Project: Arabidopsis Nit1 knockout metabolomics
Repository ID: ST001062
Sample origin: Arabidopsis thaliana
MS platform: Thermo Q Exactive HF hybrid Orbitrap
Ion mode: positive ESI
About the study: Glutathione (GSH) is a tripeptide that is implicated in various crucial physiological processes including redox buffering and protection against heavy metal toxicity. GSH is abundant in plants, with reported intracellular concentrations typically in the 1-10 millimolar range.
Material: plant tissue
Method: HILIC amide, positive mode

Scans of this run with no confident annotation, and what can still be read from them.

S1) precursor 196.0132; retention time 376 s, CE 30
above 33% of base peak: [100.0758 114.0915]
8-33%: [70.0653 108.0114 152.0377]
Unassigned. The spectrum may be mixed.

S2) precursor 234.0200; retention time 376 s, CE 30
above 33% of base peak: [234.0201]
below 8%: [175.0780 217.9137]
Composition C6H13KNO4S+; not identified further. Another ion of the same compound would help confirm this.

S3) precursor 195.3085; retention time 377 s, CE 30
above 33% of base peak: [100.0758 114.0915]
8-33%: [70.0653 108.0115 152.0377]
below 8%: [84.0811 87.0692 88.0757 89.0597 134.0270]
Not annotated.

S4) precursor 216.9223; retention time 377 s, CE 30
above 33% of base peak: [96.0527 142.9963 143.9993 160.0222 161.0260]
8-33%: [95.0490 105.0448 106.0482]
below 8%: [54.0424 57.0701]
Likely salt cluster ion: C2O2ClF3Na3+. Confidence 0.97.

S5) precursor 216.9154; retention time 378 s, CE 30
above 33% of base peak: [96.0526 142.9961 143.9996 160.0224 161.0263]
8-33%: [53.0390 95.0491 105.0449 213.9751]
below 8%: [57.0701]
No annotation.

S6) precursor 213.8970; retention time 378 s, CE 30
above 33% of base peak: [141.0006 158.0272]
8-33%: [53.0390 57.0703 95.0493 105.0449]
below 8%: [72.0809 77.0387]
Not annotated. The spectrum may be mixed.

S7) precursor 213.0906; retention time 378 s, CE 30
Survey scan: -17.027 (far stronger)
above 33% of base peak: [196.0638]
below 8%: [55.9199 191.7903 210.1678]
Ion formula probably C9H14ClN4+. Confidence 0.54.
Peaks: m/z 196.0638 C9H11ClN3+ (loss of NH3)

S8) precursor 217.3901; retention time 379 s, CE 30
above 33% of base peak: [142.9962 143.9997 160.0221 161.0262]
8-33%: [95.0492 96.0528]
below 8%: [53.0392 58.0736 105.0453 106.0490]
No annotation.
